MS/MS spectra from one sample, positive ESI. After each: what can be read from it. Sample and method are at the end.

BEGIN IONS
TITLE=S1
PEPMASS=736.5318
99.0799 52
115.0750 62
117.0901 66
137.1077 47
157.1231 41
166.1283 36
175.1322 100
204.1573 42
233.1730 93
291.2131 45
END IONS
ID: Ion formula C40H75NNaO9+; adduct and structure open. This ion alone may not settle the call. Observed at 508 s.

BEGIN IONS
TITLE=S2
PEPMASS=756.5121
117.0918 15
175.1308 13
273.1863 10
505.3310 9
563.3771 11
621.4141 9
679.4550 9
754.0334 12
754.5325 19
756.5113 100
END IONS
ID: Ion formula probably C41H75NO9P+. This scan alone may not settle the call. Observed at 508 s.

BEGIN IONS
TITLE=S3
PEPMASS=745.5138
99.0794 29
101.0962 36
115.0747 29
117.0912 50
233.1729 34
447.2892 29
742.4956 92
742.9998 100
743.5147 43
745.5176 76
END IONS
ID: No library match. No formula scored well. Fragments with one fitting formula: 117.0912 C6H13O2+, 101.0962 C6H13O+. Observed at 509 s.

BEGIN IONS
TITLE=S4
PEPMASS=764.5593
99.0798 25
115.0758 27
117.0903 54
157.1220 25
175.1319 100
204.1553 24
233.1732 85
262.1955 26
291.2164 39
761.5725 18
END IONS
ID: Tentatively the lipid PC 36:4 (C44H80NO8P, [M+H-H2O]+). This scan alone may not settle the call. Estimated probability 0.68. Observed at 514 s.
Peak formulas, by exact mass: 233.1732: C12H25O4+; 175.1319: C9H19O3+; 157.1220: C9H17O2+; 117.0903: C6H13O2+; 115.0758: C6H11O2+; 99.0798: C6H11O+

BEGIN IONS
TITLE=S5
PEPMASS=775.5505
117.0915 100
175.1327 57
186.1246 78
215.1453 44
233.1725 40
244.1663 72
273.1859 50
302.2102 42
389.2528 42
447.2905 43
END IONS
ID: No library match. No formula scored well. Fragments with one fitting formula: 117.0915 C6H13O2+. Observed at 513 s.

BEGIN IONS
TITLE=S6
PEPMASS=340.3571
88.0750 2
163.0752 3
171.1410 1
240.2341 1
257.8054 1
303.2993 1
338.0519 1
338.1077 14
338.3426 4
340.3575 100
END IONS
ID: Ion formula probably C22H46NO+. This scan alone may not settle the call. Observed at 514 s.

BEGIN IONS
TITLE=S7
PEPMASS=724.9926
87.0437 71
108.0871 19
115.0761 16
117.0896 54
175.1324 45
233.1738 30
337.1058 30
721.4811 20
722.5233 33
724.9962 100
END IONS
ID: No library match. No formula scored well. Fragments with one fitting formula: 115.0761 C6H11O2+, 87.0437 C4H7O2+. Observed at 515 s.

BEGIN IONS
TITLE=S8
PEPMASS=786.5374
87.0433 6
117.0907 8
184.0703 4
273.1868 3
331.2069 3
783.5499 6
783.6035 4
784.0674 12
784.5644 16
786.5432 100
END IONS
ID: Ion formula probably C44H78NNaO7P+. This ion alone may not settle the call. Observed at 510 s.

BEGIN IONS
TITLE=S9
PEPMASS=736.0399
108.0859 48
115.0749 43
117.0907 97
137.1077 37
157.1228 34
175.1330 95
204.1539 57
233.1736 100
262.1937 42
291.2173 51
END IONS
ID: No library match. No formula scored well. Fragments with one fitting formula: 157.1228 C9H17O2+, 137.1077 C8H13N2+. Observed at 506 s.

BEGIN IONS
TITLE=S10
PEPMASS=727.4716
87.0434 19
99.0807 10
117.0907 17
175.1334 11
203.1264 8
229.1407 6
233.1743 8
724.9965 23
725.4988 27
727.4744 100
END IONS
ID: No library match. No formula scored well. Fragments with one fitting formula: 99.0807 C6H11O+, 87.0434 C4H7O2+. Observed at 515 s.

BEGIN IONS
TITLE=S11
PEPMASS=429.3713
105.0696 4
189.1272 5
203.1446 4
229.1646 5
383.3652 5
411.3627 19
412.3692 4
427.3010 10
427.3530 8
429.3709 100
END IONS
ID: Ion formula C29H49O2+; adduct and structure open. Observed at 509 s.

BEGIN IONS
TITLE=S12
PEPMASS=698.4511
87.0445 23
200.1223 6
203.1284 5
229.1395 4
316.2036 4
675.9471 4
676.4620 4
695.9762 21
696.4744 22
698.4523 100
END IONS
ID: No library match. No formula scored well. Fragments with one fitting formula: 87.0445 C4H7O2+. Observed at 507 s.

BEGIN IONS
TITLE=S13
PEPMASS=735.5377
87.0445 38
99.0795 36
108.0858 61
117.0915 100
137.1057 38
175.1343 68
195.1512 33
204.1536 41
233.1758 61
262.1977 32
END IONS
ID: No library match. No formula scored well. Fragments with one fitting formula: 117.0915 C6H13O2+, 87.0445 C4H7O2+. Observed at 506 s.

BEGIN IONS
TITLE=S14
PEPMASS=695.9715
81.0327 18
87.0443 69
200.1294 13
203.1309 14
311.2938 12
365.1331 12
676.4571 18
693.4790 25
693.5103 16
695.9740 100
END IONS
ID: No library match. No formula scored well. Fragments with one fitting formula: 87.0443 C4H7O2+. Observed at 509 s.

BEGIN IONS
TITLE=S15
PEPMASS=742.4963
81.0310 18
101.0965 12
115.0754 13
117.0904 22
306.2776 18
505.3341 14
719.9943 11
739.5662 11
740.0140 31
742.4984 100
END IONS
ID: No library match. No formula scored well. Fragments with one fitting formula: 115.0754 C6H11O2+, 101.0965 C6H13O+. Observed at 511 s.

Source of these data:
Source: Homo sapiens
Acquired on: maXis
Preparation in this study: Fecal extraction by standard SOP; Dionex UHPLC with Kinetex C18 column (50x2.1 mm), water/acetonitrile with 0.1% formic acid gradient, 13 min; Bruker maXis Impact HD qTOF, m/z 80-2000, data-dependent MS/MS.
Material: feces
Title: Danone fermentation study
Repository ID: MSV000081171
